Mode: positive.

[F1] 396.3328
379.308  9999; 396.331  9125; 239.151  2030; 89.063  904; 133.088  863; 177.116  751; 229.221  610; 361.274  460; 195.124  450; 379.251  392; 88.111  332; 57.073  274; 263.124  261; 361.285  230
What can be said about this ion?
Tentative composition C20H46NO6+. This spectrum alone may not be enough to confirm it. RT 69 s.

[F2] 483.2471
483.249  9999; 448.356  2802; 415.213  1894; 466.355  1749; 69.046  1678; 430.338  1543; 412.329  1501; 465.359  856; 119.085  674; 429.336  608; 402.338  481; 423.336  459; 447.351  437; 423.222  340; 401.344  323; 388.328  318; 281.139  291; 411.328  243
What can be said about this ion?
Mass differences fit C2H4O2 to 423.222. Low-mass fragments fit 119.085 C9H11+. No confident formula. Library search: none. RT 49 s.

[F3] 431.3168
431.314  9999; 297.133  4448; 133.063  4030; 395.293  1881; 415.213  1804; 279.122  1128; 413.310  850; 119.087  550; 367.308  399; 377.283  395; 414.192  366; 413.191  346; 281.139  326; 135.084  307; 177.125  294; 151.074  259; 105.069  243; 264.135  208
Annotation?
Tentative composition C27H43O4+. This spectrum alone may not be enough to confirm it. RT 43 s.

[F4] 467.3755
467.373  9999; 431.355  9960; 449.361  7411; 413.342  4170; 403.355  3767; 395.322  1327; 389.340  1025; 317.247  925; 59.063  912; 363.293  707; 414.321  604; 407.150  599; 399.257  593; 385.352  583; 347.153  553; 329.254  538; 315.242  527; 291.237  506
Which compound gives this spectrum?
Mass differences fit H2O to 449.361, 3 H2O to 413.342, CH2O2 + H2O to 403.355. No confident formula. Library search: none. RT 65 s.

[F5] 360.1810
163.075  9999 (C10H11O2+); 343.155  2170 (C20H23O5+); 105.034  1719 (C7H5O+); 360.182  822 (precursor)
Best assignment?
Tentatively Di(propylene glycol) dibenzoate, CC(COCC(C)OC(=O)c1ccccc1)OC(=O)c1ccccc1 or a related isomer (C20H22O5, [M+NH4]+). Estimated probability 0.58. RT 56 s.
Possible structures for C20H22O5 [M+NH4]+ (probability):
Di(propylene glycol) dibenzoate, CC(COCC(C)OC(=O)c1ccccc1)OC(=O)c1ccccc1 (40%)
3-(3-benzoyloxypropoxy)propyl benzoate, O=C(OCCCOCCCOC(=O)c1ccccc1)c1ccccc1 (8%)
2-(2-benzoyloxypropoxy)propyl benzoate, CC(COC(=O)c1ccccc1)OCC(C)OC(=O)c1ccccc1 (4%)
2-(1-benzoyloxypropan-2-yloxy)propyl benzoate, CC(COC(=O)c1ccccc1)OC(C)COC(=O)c1ccccc1 (3%)
none of these (45%)

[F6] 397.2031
397.204  9999 (precursor); 119.086  4431 (C9H11+); 263.126  626 (C15H19O4+); 133.066  505 (C9H9O+); 337.203  301; 135.080  293 (C9H11O+); 199.109  280; 379.285  276; 362.286  264; 181.104  191; 171.119  161; 207.099  159; 159.117  155; 380.296  147; 247.138  134; 107.087  127; 117.068  126; 338.961  116
Best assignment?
Composition C24H29O5+; not identified further. A better scan would help confirm this. Estimated probability 0.94. RT 49 s.
Possible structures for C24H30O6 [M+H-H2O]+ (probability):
Dimethyldibenzylidene sorbitol, Cc1ccc(C2OC3COC(c4ccc(C)c(C)c4)OC3C(C(O)CO)O2)cc1C (17%)
Cc1ccc(C)c(C2OC3COC(c4cc(C)ccc4C)OC3C(C(O)CO)O2)c1 (6%)
none of these (77%)

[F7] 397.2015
397.201  9999 (precursor); 263.128  2690 (C15H19O4+); 207.101  2622 (C12H15O3+); 135.080  2242 (C9H11O+); 119.085  1451 (C9H11+); 133.064  1121 (C9H9O+); 107.086  652 (C8H11+); 199.111  512 (C14H15O+); 171.116  351 (C13H15+); 149.096  330 (C10H13O+); 129.053  326 (C6H9O3+); 101.023  285 (C4H5O3+); 145.100  273 (C11H13+); 217.122  271 (C14H17O2+); 157.101  263 (C12H13+); 133.100  199 (C10H13+); 161.093  198; 173.096  172 (C12H13O+)
Annotation?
Tentative composition C24H29O5+. Estimated probability 0.58. RT 69 s.
Possible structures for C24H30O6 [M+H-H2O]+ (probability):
Dimethyldibenzylidene sorbitol, Cc1ccc(C2OC3COC(c4ccc(C)c(C)c4)OC3C(C(O)CO)O2)cc1C (10%)
Cc1cc(C)cc(C2OC3COC(c4cc(C)cc(C)c4)OC3C(C(O)CO)O2)c1 (3%)
none of these (87%)

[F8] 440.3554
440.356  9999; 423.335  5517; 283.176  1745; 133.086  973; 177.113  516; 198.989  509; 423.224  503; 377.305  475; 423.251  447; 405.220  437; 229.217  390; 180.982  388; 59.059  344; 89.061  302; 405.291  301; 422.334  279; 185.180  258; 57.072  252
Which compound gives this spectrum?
Low-mass fragments fit 133.086 C6H13O3+, 59.059 C2H7N2+. Possible markers: 133.086 (polyethylene glycol unit). No confident formula. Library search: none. RT 68 s.

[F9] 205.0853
149.022  9999 (C8H5O3+); 84.996  1269; 205.082  592; 103.005  454; 65.040  444; 121.035  417; 188.063  378; 121.023  303; 163.967  265; 145.019  249; 122.934  229
What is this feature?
Tentatively Monobutyl phthalate, CCCCOC(=O)c1ccccc1C(=O)O (C12H14O4, [M+H-H2O]+). Likely class: Benzene and substituted derivatives. A better scan would help confirm this. Estimated probability 0.53. RT 64 s.
Possible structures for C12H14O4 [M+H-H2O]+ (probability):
Monobutyl phthalate, CCCCOC(=O)c1ccccc1C(=O)O (53%)
none of these (47%)

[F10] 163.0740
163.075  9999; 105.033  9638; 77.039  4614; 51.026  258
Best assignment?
No confident formula. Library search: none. RT 59 s.

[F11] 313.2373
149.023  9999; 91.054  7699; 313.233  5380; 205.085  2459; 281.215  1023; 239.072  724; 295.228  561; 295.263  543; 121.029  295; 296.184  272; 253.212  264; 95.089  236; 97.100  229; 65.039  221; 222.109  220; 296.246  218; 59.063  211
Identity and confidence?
Tentative composition C16H34NaO4+. This ion alone may not settle the call. RT 71 s.

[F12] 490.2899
490.290  9999 (precursor); 431.216  3398 (C19H37NaO7P+); 104.108  403 (C5H14NO+); 285.243  248 (C17H33O3+); 455.238  178; 455.337  148; 146.981  141 (C2H5NaO4P+); 473.259  128; 135.079  106; 441.292  97; 279.119  94; 473.355  79; 413.192  78
Which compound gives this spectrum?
Tentatively the lipid LPC 14:0 (C22H46NO7P, [M+Na]+). Estimated probability 0.52. RT 63 s.

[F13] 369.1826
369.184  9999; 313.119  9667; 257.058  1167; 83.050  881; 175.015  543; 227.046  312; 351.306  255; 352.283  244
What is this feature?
Mass differences fit C4H8 to 313.119. Ranked ion formulas (unconfirmed): C19H30O5P+ (67% of fragment height). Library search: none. RT 48 s.

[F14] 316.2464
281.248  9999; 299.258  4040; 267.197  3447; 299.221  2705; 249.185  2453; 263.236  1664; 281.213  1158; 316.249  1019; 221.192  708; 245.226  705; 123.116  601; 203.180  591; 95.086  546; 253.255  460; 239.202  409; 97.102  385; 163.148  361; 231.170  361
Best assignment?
Low-mass fragments fit 123.116 C9H15+, 95.086 C7H11+. No confident formula. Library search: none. RT 56 s.

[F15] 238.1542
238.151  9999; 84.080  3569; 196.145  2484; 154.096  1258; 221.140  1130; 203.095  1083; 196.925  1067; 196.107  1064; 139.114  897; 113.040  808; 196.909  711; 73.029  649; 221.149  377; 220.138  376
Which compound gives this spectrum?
Mass differences fit C3H6 to 196.107. Low-mass fragments fit 84.080 C5H10N+, 73.029 C3H5O2+. Possible markers: 84.080 (lysine or pipecolate immonium). No confident formula. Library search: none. RT 66 s.

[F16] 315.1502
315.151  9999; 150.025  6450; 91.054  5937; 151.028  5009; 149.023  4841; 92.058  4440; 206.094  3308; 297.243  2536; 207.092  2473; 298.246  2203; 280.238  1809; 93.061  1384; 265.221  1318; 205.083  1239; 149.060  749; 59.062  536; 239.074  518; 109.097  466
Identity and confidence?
Tentative composition C19H21O4+. The selected precursor is its M+2 isotope peak. RT 65 s.

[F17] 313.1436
149.023  9999 (C8H5O3+); 91.054  7690 (C7H7+); 313.144  3232 (precursor); 205.086  2832 (C12H13O3+); 239.069  629 (C15H11O3+); 121.028  214
Annotation?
Likely Benzyl butyl phthalate, CCCCOC(=O)c1ccccc1C(=O)OCc1ccccc1 or a close isomer (C19H20O4, [M+H]+). Likely class: Benzene and substituted derivatives. Estimated probability 0.81. RT 62 s.
Possible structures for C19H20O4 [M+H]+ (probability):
Benzyl butyl phthalate, CCCCOC(=O)c1ccccc1C(=O)OCc1ccccc1 (45%)
none of these (55%)

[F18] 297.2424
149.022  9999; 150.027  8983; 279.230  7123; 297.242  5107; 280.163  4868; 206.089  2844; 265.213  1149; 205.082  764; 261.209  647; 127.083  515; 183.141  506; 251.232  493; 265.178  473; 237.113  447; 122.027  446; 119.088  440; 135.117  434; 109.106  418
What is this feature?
Tentative composition C18H33O3+. A better scan would help confirm this. RT 53 s.

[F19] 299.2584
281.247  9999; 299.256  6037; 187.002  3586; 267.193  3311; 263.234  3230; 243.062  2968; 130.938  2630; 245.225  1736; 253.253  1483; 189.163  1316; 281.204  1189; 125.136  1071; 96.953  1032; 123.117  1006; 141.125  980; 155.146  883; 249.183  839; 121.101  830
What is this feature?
Composition C18H35O3+; not identified further. A better scan would help confirm this. RT 64 s.

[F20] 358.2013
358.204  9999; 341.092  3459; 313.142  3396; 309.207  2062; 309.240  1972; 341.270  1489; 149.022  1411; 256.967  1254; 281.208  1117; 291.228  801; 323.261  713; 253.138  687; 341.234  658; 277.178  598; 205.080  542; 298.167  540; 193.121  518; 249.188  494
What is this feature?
Mass differences fit C2H7N to 313.142. No confident formula. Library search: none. RT 65 s.

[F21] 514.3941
514.397  9999 (precursor); 497.371  2644 (C25H53O9+); 371.226  454 (C16H35O9+); 100.113  384; 133.086  352 (C6H13O3+); 497.264  272; 177.113  269; 479.366  255; 454.163  236; 89.059  232 (C4H9O2+); 415.202  231; 119.088  229; 455.219  205; 88.112  197; 265.165  189 (C12H25O6+); 479.392  166; 102.128  153; 215.202  149
What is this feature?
Tentatively CCCCCCCCCOCCOCCOCCOCCOCCOCCOCCOCCO (C25H52O9, [M+NH4]+). Estimated probability 0.54. RT 58 s.
Possible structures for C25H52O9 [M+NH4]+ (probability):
CCCCCCCCCOCCOCCOCCOCCOCCOCCOCCOCCO (54%)
none of these (46%)

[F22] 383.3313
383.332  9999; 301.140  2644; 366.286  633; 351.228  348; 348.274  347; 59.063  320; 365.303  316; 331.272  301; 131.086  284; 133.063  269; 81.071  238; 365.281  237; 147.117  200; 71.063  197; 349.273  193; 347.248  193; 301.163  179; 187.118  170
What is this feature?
Low-mass fragments fit 147.117 C11H15+, 131.086 C10H11+, 81.071 C6H9+. No confident formula. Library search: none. RT 67 s.

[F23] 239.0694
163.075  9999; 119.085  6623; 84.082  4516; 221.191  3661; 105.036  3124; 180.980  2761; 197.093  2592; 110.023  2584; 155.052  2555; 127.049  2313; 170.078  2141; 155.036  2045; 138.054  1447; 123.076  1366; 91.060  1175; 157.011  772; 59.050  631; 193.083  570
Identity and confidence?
No confident formula. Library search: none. RT 61 s.

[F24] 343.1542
163.075  9999 (C10H11O2+); 105.033  2448 (C7H5O+); 343.156  1507 (precursor); 302.144  372
What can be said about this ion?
Tentatively Di(propylene glycol) dibenzoate, CC(COCC(C)OC(=O)c1ccccc1)OC(=O)c1ccccc1 (C20H22O5, [M+H]+). Likely class: Benzene and substituted derivatives. Estimated probability 0.69. RT 59 s.
Possible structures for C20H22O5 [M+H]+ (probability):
Di(propylene glycol) dibenzoate, CC(COCC(C)OC(=O)c1ccccc1)OC(=O)c1ccccc1 (69%)
2-(2-benzoyloxypropoxy)propyl benzoate, CC(COC(=O)c1ccccc1)OCC(C)OC(=O)c1ccccc1 (9%)
3-(3-benzoyloxypropoxy)propyl benzoate, O=C(OCCCOCCCOC(=O)c1ccccc1)c1ccccc1 (8%)
2-(1-benzoyloxypropan-2-yloxy)propyl benzoate, CC(COC(=O)c1ccccc1)OC(C)COC(=O)c1ccccc1 (8%)
none of these (6%)

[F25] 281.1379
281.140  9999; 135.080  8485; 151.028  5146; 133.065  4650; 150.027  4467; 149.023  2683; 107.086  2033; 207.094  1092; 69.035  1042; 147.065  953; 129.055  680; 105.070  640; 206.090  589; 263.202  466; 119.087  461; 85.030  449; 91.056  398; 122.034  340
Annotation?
Mass differences fit C6H10O4 to 135.080. Low-mass fragments fit 129.055 C6H9O3+, 107.086 C8H11+, 105.070 C8H9+. No confident formula. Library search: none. RT 46 s.

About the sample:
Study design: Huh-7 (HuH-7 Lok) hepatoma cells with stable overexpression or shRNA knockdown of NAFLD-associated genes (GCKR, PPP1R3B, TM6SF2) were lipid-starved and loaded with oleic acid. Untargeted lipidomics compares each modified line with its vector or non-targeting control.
Sample metadata: method: positive mode QTOF lipidomics; run type: pooled QC
Dataset: Metabolomics Workbench ST000678 - GNPS - Functional genomics study on Non Alcoholic fatty liver disease (NAFLD)
